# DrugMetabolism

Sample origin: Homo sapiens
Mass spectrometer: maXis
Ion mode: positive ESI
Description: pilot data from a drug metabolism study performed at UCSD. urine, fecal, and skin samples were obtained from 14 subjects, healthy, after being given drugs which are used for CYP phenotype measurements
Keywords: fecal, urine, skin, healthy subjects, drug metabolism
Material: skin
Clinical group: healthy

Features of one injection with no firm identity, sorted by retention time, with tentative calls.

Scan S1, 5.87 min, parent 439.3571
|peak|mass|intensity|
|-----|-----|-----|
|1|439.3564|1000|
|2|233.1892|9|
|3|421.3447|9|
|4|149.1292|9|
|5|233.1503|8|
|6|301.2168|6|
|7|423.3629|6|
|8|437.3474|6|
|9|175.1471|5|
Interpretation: Tentatively Olean-12-ene-3,11-dione, CC1(C)CCC2(C)CCC3(C)C(=CC(=O)C4C5(C)CCC(=O)C(C)(C)C5CCC43C)C2C1 (C30H46O2, [M+H]+). Class: Prenol lipids. (p = 0.52).
Fragment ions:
  175.1471 = C13H19+
  233.1503 = C15H21O2+
  233.1892 = C16H25O+
  301.2168 = C20H29O2+
  421.3447 = C30H45O+ (loss of H2O)
  439.3564 = precursor
Candidates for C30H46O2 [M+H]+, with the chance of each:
  Olean-12-ene-3,11-dione, CC1(C)CCC2(C)CCC3(C)C(=CC(=O)C4C5(C)CCC(=O)C(C)(C)C5CCC43C)C2C1 52%
  CC1CCC2(C)CCC3(C)C(=CC(=O)C4C5(C)CCC(=O)C(C)(C)C5CCC43C)C2C1C 7%
  other 41%

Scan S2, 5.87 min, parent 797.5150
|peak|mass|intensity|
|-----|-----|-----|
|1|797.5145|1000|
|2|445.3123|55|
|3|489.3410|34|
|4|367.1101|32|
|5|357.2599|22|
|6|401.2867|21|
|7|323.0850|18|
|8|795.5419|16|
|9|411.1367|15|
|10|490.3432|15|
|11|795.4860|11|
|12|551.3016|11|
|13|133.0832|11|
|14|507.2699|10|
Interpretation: Best ion formula, uncertain: C45H75NaO8P+. Another ion of the same compound would help confirm this.

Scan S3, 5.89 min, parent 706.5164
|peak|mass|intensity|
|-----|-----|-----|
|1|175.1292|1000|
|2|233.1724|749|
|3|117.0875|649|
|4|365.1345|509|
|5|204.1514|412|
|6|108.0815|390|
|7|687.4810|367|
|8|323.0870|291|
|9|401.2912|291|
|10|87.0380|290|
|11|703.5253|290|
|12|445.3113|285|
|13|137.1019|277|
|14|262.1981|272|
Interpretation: Best ion formula, uncertain: C41H73NO6P+. Another ion of the same compound would help confirm this.

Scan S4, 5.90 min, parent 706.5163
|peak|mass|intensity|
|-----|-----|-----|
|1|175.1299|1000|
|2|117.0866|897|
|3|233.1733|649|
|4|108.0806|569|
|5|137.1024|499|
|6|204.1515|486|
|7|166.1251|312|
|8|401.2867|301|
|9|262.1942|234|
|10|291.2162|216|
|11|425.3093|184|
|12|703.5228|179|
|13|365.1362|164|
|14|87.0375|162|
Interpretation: Best ion formula, uncertain: C41H73NO6P+. Another ion of the same compound would help confirm this. Some main peaks are unassigned, so the spectrum may be mixed.

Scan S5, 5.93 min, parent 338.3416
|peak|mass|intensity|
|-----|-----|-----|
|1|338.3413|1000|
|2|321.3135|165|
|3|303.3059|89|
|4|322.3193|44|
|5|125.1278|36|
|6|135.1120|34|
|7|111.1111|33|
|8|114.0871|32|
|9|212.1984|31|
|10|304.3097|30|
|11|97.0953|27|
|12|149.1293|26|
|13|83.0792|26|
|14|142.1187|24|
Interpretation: Composition C22H44NO+; not identified further. This scan alone may not settle the call.

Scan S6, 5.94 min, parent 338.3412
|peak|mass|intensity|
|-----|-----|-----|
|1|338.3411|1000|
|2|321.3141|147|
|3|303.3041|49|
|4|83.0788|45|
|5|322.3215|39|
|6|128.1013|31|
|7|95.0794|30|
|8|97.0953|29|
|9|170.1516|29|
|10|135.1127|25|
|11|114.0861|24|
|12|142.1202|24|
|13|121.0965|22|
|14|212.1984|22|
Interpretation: Tentatively the lipid FA 22:1 amide (C22H43NO, [M+H]+).

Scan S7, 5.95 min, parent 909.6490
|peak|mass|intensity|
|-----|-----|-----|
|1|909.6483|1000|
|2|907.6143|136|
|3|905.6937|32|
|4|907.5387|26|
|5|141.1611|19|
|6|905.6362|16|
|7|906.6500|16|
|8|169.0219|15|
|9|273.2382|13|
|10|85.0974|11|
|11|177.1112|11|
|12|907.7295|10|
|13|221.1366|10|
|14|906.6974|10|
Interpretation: Best ion formula, uncertain: C46H94NaO15+. Another ion of the same compound would help confirm this.

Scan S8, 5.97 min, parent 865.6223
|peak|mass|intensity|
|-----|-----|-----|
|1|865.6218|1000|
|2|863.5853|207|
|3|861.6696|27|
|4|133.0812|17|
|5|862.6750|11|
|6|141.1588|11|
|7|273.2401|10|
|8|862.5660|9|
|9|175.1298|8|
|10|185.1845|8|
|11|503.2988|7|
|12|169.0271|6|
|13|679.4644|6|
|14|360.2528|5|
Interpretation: Best ion formula, uncertain: C44H90NaO14+. Another ion of the same compound would help confirm this.

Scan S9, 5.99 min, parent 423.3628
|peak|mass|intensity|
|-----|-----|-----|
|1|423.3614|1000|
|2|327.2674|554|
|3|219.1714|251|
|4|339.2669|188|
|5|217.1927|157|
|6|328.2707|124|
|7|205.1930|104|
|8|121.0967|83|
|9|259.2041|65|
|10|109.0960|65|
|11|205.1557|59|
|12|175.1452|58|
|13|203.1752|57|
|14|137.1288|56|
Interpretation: C30H47O+; most likely C30H46O as [M+H]+. No structure assigned. (p = 0.85).
Fragment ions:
  205.1557 = C14H21O+
  205.1930 = C15H25+
  217.1927 = C16H25+
  219.1714 = C15H23O+
  259.2041 = C18H27O+
  327.2674 = C23H35O+ (loss of C7H12)
  339.2669 = C24H35O+ (loss of C6H12)
  423.3614 = precursor

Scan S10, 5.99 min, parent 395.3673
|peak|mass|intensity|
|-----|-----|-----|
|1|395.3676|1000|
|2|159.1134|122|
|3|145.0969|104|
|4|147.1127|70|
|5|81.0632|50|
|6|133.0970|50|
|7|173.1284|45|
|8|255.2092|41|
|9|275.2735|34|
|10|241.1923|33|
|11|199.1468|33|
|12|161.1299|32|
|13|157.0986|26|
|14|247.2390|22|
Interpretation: Best ion formula, uncertain: C29H47+.

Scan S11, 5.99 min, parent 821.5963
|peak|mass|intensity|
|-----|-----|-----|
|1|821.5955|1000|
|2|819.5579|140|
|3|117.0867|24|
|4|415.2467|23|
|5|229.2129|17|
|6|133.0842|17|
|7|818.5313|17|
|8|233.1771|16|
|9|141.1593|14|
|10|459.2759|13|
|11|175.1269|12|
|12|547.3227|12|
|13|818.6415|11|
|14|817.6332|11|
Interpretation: Composition C42H86NaO13+; not identified further. Another ion of the same compound would help confirm this.

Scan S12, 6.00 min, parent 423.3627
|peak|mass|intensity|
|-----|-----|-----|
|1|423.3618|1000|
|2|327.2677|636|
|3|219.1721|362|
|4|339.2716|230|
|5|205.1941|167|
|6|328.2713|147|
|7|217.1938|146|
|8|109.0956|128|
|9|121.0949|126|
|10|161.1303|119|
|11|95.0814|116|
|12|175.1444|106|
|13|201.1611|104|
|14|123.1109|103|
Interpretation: C30H47O+; most likely C30H46O as [M+H]+. No structure assigned. (p = 0.84).
Fragment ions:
  161.1303 = C12H17+
  201.1611 = C15H21+
  205.1941 = C15H25+
  217.1938 = C16H25+
  219.1721 = C15H23O+
  327.2677 = C23H35O+ (loss of C7H12)
  423.3618 = precursor

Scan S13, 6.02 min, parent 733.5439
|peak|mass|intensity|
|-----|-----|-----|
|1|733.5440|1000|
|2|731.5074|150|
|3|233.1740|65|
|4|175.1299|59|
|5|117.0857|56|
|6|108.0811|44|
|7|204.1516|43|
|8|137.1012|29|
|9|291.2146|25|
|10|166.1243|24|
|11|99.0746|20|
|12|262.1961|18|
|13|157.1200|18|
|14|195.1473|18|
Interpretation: Composition C38H78NaO11+; not identified further. Another ion of the same compound would help confirm this.

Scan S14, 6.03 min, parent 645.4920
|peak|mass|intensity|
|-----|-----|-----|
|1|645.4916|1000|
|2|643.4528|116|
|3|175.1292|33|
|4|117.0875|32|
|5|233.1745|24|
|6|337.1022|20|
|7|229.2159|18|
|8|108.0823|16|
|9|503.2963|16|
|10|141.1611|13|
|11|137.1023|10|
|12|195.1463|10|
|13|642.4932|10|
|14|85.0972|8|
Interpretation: Best ion formula, uncertain: C34H70NaO9+. Another ion of the same compound would help confirm this.

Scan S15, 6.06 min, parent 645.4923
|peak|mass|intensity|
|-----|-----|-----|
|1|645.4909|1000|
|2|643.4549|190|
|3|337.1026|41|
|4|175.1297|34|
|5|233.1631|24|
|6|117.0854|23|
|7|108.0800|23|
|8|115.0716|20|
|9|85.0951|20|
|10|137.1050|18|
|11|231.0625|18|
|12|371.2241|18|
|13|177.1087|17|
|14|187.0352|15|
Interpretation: Composition C34H70NaO9+; not identified further. Another ion of the same compound would help confirm this.

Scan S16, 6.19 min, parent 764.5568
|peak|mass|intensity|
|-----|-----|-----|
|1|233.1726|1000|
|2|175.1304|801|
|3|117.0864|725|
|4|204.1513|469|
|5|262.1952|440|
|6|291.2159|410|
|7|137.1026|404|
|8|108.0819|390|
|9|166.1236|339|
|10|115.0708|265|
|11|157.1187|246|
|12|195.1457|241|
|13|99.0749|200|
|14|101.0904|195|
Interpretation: Tentatively the lipid HexCer 36:2;O3 (C42H79NO9, [M+Na]+). Another ion of the same compound would help confirm this. (p = 0.60).
Fragment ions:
  108.0819 = C7H10N+
  166.1236 = C10H16NO+
  175.1304 = C9H19O3+
  233.1726 = C12H25O4+
  291.2159 = C15H31O5+

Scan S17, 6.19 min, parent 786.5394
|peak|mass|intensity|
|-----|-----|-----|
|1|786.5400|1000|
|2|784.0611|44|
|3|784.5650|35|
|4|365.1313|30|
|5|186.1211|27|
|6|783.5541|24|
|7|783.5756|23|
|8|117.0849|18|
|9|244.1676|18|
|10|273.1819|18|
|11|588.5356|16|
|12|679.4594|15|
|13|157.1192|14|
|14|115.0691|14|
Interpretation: Best ion formula, uncertain: C46H77NO7P+. Another ion of the same compound would help confirm this.

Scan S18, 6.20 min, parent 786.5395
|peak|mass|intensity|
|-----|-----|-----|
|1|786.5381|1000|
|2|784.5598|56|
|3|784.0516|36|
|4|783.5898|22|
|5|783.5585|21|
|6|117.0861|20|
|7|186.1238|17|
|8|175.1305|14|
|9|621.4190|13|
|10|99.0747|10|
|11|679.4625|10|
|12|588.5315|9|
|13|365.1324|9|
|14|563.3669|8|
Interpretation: Best ion formula, uncertain: C46H77NO7P+. Another ion of the same compound would help confirm this.

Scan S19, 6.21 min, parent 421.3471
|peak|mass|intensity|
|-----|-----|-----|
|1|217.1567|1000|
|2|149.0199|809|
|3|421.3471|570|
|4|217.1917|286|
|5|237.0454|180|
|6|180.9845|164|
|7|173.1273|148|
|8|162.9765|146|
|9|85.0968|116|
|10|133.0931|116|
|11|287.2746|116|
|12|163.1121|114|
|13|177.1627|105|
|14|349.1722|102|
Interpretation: Best ion formula, uncertain: C30H45O+. This scan alone may not settle the call. Some main peaks are unassigned, so the spectrum may be mixed.

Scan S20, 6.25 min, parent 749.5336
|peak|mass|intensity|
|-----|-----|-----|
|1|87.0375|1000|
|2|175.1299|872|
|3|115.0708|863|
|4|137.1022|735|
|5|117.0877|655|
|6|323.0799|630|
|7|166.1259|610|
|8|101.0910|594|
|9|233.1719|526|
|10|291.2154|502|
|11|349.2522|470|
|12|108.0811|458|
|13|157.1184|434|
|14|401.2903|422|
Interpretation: Low-mass fragments fit 108.0811 C7H10N+.

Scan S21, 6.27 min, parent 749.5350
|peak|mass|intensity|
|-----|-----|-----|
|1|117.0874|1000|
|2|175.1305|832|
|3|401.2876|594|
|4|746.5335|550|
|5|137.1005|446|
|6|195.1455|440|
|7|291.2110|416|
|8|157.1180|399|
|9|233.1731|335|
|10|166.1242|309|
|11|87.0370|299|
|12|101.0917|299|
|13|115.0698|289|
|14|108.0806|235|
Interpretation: Low-mass fragments fit 108.0806 C7H10N+.

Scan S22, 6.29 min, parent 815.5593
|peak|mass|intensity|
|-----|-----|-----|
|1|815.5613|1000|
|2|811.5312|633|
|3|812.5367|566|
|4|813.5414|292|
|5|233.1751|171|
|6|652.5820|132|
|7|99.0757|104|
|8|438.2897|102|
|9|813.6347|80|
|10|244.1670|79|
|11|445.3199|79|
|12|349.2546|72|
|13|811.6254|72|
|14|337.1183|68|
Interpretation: Best ion formula, uncertain: C46H81NaO8P+. Another ion of the same compound would help confirm this.

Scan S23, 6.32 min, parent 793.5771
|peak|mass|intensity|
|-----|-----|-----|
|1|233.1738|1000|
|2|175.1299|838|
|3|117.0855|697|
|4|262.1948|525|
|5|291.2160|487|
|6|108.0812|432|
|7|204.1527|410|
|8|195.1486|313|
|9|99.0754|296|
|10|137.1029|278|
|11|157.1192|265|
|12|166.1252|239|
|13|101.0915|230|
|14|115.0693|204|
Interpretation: Best ion formula, uncertain: C44H83NaO8P+. Another ion of the same compound would help confirm this.

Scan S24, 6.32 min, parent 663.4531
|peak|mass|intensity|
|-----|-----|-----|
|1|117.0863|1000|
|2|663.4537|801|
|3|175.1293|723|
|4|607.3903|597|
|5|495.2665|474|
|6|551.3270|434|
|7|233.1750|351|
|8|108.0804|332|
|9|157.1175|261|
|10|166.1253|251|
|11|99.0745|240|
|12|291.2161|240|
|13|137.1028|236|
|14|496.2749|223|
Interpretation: Composition C42H64O4P+; not identified further. This scan alone may not settle the call.

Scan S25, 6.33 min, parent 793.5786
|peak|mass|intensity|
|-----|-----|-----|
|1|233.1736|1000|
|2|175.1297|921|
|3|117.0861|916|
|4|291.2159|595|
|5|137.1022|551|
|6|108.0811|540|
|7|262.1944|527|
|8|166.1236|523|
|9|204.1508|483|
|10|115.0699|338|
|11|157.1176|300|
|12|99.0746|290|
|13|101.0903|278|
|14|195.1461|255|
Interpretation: Best ion formula, uncertain: C44H83NaO8P+. Another ion of the same compound would help confirm this. Some main peaks are unassigned, so the spectrum may be mixed.

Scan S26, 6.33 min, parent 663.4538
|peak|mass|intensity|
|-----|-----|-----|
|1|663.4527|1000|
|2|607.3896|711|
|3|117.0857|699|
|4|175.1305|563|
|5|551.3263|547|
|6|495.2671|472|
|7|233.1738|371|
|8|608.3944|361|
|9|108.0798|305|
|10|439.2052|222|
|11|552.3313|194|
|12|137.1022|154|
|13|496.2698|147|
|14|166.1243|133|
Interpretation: Composition C42H64O4P+; not identified further. This scan alone may not settle the call.

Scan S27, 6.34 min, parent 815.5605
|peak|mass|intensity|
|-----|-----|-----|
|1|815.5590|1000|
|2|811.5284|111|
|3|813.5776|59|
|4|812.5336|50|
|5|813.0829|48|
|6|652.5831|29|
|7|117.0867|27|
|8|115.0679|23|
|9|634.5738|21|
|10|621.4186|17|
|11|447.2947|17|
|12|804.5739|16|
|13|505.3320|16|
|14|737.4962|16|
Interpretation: Best ion formula, uncertain: C46H81NaO8P+. Another ion of the same compound would help confirm this.

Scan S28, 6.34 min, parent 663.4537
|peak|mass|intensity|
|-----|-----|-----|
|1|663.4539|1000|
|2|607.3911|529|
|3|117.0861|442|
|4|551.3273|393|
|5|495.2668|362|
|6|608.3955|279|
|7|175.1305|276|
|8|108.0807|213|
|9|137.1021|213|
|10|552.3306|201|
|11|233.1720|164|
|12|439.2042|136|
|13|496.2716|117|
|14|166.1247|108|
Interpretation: Tentatively Tris(2,4-di-tert-butylphenyl)phosphate, CC(C)(C)c1ccc(OP(=O)(Oc2ccc(C(C)(C)C)cc2C(C)(C)C)Oc2ccc(C(C)(C)C)cc2C(C)(C)C)c(C(C)(C)C)c1 (C42H63O4P, [M+H]+). Class: Organic phosphoric acids and derivatives. (p = 0.52).
Fragment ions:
  439.2042 = C26H32O4P+
  495.2668 = C30H40O4P+
  551.3273 = C34H48O4P+
  607.3911 = C38H56O4P+ (loss of C4H8)
  663.4539 = precursor
Candidates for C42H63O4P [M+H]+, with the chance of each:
  Tris(2,4-di-tert-butylphenyl)phosphate, CC(C)(C)c1ccc(OP(=O)(Oc2ccc(C(C)(C)C)cc2C(C)(C)C)Oc2ccc(C(C)(C)C)cc2C(C)(C)C)c(C(C)(C)C)c1 52%
  tris(2,6-ditert-butylphenyl) phosphate, CC(C)(C)c1cccc(C(C)(C)C)c1OP(=O)(Oc1c(C(C)(C)C)cccc1C(C)(C)C)Oc1c(C(C)(C)C)cccc1C(C)(C)C 5%
  other 43%

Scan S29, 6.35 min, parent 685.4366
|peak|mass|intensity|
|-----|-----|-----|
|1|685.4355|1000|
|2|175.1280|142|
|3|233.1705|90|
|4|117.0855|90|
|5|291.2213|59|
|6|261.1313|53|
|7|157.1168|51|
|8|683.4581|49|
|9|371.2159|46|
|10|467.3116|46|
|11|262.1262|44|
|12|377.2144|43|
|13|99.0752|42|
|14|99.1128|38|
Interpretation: Composition C42H63NaO4P+; not identified further. Another ion of the same compound would help confirm this.
